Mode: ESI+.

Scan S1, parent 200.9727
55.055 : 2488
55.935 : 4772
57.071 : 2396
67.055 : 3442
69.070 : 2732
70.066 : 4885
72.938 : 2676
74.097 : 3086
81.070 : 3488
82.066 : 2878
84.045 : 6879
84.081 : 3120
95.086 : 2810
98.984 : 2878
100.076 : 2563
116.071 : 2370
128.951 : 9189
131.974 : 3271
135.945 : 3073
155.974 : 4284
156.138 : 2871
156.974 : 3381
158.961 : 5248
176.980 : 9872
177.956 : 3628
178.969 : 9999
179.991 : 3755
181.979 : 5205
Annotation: Reads as inorganic or metal-containing ion. (p = 0.80). RT 32 s.

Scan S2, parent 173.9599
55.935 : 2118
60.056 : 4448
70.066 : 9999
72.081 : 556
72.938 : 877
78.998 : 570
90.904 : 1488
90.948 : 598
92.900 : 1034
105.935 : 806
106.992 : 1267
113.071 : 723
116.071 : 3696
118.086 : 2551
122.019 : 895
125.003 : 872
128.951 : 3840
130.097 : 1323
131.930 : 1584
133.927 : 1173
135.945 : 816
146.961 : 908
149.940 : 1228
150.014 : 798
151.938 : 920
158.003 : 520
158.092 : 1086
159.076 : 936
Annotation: Unknown. RT 48 s.

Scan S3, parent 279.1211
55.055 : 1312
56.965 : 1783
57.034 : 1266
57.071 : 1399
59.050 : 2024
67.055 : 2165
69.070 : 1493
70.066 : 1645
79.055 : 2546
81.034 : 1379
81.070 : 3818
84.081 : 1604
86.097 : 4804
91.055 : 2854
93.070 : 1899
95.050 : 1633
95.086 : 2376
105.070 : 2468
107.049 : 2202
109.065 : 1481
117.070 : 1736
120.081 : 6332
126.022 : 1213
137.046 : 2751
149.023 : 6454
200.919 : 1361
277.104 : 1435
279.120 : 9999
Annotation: Losses from the precursor: C6H10O5 to 117.070. Low-mass fragments fit 120.081 C8H10N+, 107.049 C7H7O+, 105.070 C8H9+, 95.086 C7H11+, 91.055 C7H7+, 86.097 C5H12N+, 81.070 C6H9+, 79.055 C6H7+. RT 135 s.

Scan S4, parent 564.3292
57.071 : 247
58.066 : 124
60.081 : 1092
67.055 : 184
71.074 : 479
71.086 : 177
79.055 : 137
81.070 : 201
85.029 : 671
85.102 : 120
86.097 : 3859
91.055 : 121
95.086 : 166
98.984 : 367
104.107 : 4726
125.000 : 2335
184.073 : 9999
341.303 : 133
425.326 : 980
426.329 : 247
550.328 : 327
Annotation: C27H51NO9P+; most likely C27H50NO9P as [M+H]+. No structure assigned. (p = 0.73). RT 185 s.

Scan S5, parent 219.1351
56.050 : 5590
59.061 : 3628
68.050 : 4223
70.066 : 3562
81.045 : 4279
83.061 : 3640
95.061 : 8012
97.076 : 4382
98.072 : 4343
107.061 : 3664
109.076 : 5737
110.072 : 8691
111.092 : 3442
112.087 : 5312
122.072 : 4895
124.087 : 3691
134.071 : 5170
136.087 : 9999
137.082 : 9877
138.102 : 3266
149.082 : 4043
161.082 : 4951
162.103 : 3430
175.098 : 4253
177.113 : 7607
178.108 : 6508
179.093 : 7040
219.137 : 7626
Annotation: The ion at 110.072 would be the monomer if this is a proton-bound dimer. Formula candidates: C10H15N6+ (score 0.55, explains 89%). Low-mass fragments fit 136.087 C7H10N3+, 134.071 C7H8N3+, 122.072 C6H8N3+, 112.087 C5H10N3+, 110.072 C5H8N3+, 97.076 C5H9N2+, 68.050 C4H6N+, 56.050 C3H6N+. RT 319 s.

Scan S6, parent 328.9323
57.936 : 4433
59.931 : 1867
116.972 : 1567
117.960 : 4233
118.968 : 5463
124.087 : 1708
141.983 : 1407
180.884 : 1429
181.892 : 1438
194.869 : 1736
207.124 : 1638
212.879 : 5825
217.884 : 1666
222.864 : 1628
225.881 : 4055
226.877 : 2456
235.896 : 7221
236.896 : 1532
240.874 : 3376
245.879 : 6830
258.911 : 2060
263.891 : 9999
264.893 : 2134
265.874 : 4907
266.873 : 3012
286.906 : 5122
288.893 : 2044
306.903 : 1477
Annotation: Reads as inorganic or metal-containing ion. (p = 0.65). RT 343 s.

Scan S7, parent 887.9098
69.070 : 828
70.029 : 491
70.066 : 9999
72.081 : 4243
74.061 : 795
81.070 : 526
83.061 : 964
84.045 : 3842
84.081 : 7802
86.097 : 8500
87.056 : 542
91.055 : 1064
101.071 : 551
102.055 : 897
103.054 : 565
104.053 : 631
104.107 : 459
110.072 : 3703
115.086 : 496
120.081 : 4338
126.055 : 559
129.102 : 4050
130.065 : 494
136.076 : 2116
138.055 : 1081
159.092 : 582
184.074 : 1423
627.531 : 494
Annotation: Low-mass fragments fit 138.055 C7H8NO2+, 120.081 C8H10N+, 110.072 C5H8N3+, 86.097 C5H12N+, 84.081 C5H10N+, 84.045 C4H6NO+, 72.081 C4H10N+, 70.066 C4H8N+. RT 354 s.

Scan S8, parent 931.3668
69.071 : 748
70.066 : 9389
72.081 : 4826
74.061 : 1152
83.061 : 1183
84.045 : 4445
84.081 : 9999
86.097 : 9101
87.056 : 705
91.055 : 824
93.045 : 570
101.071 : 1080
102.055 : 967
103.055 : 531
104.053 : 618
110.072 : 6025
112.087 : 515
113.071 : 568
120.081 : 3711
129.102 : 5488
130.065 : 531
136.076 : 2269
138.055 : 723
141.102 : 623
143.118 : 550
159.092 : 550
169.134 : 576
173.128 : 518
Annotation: Low-mass fragments fit 120.081 C8H10N+, 110.072 C5H8N3+, 86.097 C5H12N+, 84.081 C5H10N+, 84.045 C4H6NO+, 83.061 C4H7N2+, 72.081 C4H10N+, 70.066 C4H8N+. RT 359 s.

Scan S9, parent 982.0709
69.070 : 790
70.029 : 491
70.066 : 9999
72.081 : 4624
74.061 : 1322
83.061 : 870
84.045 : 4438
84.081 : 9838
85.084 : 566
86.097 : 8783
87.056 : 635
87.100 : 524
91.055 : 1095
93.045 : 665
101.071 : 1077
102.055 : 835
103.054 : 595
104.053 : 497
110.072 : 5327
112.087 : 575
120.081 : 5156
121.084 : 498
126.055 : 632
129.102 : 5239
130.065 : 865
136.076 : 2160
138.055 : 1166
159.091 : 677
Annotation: Low-mass fragments fit 120.081 C8H10N+, 110.072 C5H8N3+, 86.097 C5H12N+, 84.081 C5H10N+, 84.045 C4H6NO+, 74.061 C3H8NO+, 72.081 C4H10N+, 70.066 C4H8N+. RT 362 s.

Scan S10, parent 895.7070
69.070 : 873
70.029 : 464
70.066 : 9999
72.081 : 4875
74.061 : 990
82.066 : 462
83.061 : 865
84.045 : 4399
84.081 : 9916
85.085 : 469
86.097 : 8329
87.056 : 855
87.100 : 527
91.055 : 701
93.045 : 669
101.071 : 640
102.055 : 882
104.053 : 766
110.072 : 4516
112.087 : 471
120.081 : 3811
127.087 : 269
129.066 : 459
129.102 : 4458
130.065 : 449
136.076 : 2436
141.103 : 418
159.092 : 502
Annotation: Low-mass fragments fit 120.081 C8H10N+, 110.072 C5H8N3+, 86.097 C5H12N+, 84.081 C5H10N+, 84.045 C4H6NO+, 74.061 C3H8NO+, 72.081 C4H10N+, 70.066 C4H8N+. RT 363 s.

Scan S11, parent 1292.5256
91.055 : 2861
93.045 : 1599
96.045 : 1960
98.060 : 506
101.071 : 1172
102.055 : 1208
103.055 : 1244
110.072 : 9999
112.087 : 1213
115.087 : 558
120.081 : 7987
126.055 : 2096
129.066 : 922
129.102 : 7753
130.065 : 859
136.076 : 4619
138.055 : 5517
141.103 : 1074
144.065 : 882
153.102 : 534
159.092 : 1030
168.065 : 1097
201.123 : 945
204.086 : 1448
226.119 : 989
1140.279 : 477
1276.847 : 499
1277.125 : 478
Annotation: Low-mass fragments fit 120.081 C8H10N+, 112.087 C5H10N3+, 110.072 C5H8N3+, 103.055 C8H7+, 102.055 C4H8NO2+, 96.045 C5H6NO+, 93.045 C5H5N2+, 91.055 C7H7+. RT 364 s.

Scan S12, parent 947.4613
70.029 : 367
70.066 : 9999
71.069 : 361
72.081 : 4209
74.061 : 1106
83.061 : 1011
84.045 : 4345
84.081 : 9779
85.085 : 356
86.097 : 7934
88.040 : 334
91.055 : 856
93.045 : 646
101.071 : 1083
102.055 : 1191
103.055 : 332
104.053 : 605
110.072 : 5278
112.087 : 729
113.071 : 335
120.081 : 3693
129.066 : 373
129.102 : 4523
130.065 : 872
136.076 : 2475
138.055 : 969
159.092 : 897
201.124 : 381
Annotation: Low-mass fragments fit 120.081 C8H10N+, 110.072 C5H8N3+, 102.055 C4H8NO2+, 86.097 C5H12N+, 84.081 C5H10N+, 84.045 C4H6NO+, 72.081 C4H10N+, 70.066 C4H8N+. RT 366 s.

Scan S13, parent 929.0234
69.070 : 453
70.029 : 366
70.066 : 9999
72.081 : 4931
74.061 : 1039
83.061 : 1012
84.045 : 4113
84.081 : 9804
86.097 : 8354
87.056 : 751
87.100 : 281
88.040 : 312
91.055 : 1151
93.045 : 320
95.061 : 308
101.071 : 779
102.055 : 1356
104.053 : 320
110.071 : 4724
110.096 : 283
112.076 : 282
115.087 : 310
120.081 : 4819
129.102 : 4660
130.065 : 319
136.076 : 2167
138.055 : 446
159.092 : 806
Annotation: Low-mass fragments fit 120.081 C8H10N+, 110.071 C5H8N3+, 102.055 C4H8NO2+, 86.097 C5H12N+, 84.081 C5H10N+, 84.045 C4H6NO+, 72.081 C4H10N+, 70.066 C4H8N+. RT 367 s.

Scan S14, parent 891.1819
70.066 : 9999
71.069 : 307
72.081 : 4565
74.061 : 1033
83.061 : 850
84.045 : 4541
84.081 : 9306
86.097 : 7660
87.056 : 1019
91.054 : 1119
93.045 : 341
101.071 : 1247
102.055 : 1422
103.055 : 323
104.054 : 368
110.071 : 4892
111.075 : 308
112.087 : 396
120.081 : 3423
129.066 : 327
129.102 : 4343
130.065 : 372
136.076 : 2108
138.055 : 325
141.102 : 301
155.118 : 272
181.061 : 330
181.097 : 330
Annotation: Low-mass fragments fit 120.081 C8H10N+, 110.071 C5H8N3+, 102.055 C4H8NO2+, 86.097 C5H12N+, 84.081 C5H10N+, 84.045 C4H6NO+, 72.081 C4H10N+, 70.066 C4H8N+. RT 367 s.

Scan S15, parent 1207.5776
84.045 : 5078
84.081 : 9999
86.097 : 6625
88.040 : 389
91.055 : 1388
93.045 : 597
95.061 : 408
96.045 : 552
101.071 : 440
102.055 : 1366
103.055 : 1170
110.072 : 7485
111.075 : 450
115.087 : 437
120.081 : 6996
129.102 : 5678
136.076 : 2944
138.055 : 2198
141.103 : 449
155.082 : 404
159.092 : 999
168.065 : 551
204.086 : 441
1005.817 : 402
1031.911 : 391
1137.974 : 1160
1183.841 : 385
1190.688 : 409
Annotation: Low-mass fragments fit 120.081 C8H10N+, 110.072 C5H8N3+, 103.055 C8H7+, 102.055 C4H8NO2+, 91.055 C7H7+, 86.097 C5H12N+, 84.081 C5H10N+, 84.045 C4H6NO+. RT 369 s.

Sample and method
Source: Mus musculus
Mass spectrometer: Q Exactive
Sample: method: C8 column, positive mode, Q Exactive; extract: methanol-water (1:1); material: heart slices; latitude and longitude as deposited: 35.19 N, 97.44 W
Title: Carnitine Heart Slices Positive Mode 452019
